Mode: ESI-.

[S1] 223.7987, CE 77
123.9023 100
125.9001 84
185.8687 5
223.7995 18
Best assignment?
Likely inorganic or metal-containing ion. This scan alone may not settle the call. Confidence 0.78. Elutes at 2.3 min.

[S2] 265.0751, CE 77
59.0139 100 C2H3O2-
91.0415 6
96.9606 25 HO4S-
144.9752 6
195.9915 6
Which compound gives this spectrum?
C10H17O6S-; most likely C10H18O6S as [M-H]-. No structure assigned. Confidence 0.72. Elutes at 2.5 min.

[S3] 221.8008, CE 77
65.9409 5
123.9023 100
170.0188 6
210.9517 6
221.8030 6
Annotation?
Likely inorganic or metal-containing ion. Confidence 0.65. Elutes at 2.3 min.

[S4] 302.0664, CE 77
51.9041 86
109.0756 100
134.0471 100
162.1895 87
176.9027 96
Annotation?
[M+Cl]- of C10H13N5O4; best candidate, uncertain: Adenosine, Nc1ncnc2c1ncn2C1OC(CO)C(O)C1O. Some main peaks are unassigned, so the spectrum may be mixed. Elutes at 2.5 min.

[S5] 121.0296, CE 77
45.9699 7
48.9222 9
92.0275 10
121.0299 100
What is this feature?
Ion formula C7H5O2-; adduct and structure open. May be an in-source fragment. Elutes at 2.5 min.

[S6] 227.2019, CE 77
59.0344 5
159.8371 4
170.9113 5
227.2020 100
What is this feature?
Ion formula C14H27O2-; adduct and structure open. May be an in-source fragment. Elutes at 2.3 min.

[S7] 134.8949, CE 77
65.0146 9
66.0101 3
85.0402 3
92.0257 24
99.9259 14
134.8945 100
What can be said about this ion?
Not annotated. The spectrum may be mixed. Elutes at 2.4 min.

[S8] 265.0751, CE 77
59.0139 100 C2H3O2-
79.9575 11
96.9605 22 HO4S-
Best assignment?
Ion formula probably C10H17O6S-. This scan alone may not settle the call. Confidence 0.90. Elutes at 2.4 min.

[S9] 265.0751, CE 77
59.0139 100 C2H3O2-
79.9579 11
96.9604 22 HO4S-
Best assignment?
Ion formula probably C10H17O6S-. This scan alone may not settle the call. Confidence 0.86. Elutes at 2.3 min.

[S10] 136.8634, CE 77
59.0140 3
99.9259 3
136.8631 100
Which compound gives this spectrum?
Likely inorganic or metal-containing ion. This scan alone may not settle the call. Confidence 0.78. Elutes at 2.3 min.

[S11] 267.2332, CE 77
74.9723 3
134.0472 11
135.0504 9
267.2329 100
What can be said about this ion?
Ion formula C17H31O2-; adduct and structure open. This scan alone may not settle the call. Elutes at 2.5 min.

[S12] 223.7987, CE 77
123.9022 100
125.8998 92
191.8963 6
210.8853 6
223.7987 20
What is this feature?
Likely inorganic or metal-containing ion. Confidence 0.65. Elutes at 2.3 min.

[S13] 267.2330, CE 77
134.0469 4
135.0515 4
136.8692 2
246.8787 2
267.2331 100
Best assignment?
Ion formula probably C17H31O2-. May be an in-source fragment. Elutes at 2.4 min.

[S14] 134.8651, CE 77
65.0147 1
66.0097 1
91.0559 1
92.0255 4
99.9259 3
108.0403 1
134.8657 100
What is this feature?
Not annotated. The spectrum may be mixed. Elutes at 2.3 min.

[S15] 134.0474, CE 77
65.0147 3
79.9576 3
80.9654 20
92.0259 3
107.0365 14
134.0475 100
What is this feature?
Ion formula C5H4N5-; adduct and structure open. May be an in-source fragment. Elutes at 2.5 min.

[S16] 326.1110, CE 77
59.0139 10 C2H3O2-
134.0475 100 C5H4N5- deprotonated adenine
266.0892 4 C10H12N5O4- (C2H4O2 lost)
Best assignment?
Likely Adenosine, Nc1ncnc2c1ncn2C1OC(CO)C(O)C1O (C10H13N5O4, [M+CH3COO]-). Likely class: Purine nucleosides. Confidence 0.72. Elutes at 2.5 min.
Candidates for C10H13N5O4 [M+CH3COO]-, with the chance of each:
- Adenosine, Nc1ncnc2c1ncn2C1OC(CO)C(O)C1O 0.72
- other 0.28

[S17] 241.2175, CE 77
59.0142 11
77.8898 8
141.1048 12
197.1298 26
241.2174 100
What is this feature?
C15H29O2-; most likely C15H30O2 as [M-H]-. No structure assigned. The spectrum may be mixed. Elutes at 2.4 min.

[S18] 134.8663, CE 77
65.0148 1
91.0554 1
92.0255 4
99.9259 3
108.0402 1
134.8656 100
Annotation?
Unassigned. The spectrum may be mixed. Elutes at 2.3 min.

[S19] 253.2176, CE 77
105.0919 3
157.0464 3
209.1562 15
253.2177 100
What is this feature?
Ion formula C16H29O2-; adduct and structure open. May be an in-source fragment. Elutes at 2.3 min.

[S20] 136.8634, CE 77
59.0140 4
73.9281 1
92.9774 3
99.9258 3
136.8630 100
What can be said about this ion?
Likely inorganic or metal-containing ion. This scan alone may not settle the call. Confidence 0.78. Elutes at 2.4 min.

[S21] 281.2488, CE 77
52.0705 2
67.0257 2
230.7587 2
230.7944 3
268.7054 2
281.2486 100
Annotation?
Ion formula C18H33O2-; adduct and structure open. May be an in-source fragment. Elutes at 2.3 min.

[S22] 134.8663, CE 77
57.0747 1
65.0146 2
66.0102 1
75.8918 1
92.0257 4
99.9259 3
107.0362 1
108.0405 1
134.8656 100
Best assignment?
No confident match or formula. The spectrum may be mixed. Elutes at 2.3 min.

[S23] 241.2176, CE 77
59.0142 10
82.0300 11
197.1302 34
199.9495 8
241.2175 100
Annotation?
C15H29O2-; most likely C15H30O2 as [M-H]-. No structure assigned. Elutes at 2.4 min.

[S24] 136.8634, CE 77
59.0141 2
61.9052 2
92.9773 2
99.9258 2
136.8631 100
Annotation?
Likely inorganic or metal-containing ion. This scan alone may not settle the call. Confidence 0.78. Elutes at 2.4 min.

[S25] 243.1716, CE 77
82.0665 8 C5H8N-
119.0274 7
125.8800 8
130.0876 69 C6H12NO2-
199.1819 77 C11H23N2O- (CO2 lost)
243.1718 100 C12H23N2O3- (precursor)
What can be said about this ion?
C12H23N2O3-; most likely C12H24N2O3 as [M-H]-. No structure assigned. Confidence 0.99. Elutes at 2.4 min.
Candidates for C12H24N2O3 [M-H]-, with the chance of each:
- Leucylleucine, CC(C)CC(N)C(=O)NC(CC(C)C)C(=O)O 0.30
- H-Leu-Ile-OH, CCC(C)C(NC(=O)C(N)CC(C)C)C(=O)O 0.13
- H-Ile-Leu-OH, CCC(C)C(N)C(=O)NC(CC(C)C)C(=O)O 0.05
- Isoleucylisoleucine, CCC(C)C(N)C(=O)NC(C(=O)O)C(C)CC 0.04
- other 0.48

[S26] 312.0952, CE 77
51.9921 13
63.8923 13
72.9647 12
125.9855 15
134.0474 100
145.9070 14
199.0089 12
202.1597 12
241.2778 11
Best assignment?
Ion formula probably C11H14N5O6-. Elutes at 2.4 min.

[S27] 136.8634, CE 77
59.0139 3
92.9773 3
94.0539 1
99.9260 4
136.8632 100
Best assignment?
Likely inorganic or metal-containing ion. This scan alone may not settle the call. Confidence 0.78. Elutes at 2.2 min.

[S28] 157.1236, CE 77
59.0139 52 C2H3O2- (C7H14 lost)
67.9888 7
70.9888 6
90.9722 6
112.9225 19
157.1236 100 C9H17O2- (precursor)
What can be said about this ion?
C9H17O2-; most likely C9H18O2 as [M-H]-. No structure assigned. Confidence 0.86. The spectrum may be mixed. Elutes at 2.5 min.
Candidates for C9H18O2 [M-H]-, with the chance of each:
- Heptyl acetate, CCCCCCCOC(C)=O 0.32
- other 0.68

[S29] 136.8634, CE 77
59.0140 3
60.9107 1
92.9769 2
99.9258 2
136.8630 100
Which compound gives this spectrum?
Likely inorganic or metal-containing ion. This scan alone may not settle the call. Confidence 0.78. Elutes at 2.5 min.

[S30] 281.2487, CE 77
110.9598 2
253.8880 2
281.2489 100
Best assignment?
Ion formula C18H33O2-; adduct and structure open. This scan alone may not settle the call. Elutes at 2.3 min.

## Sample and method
Species: Escherichia coli
MS platform: Thermo Orbitrap Exploris 240
This injection: time: 4 h; material: bacterial cell pellet; dose: 4x MIC; strain: clinical isolate
Title: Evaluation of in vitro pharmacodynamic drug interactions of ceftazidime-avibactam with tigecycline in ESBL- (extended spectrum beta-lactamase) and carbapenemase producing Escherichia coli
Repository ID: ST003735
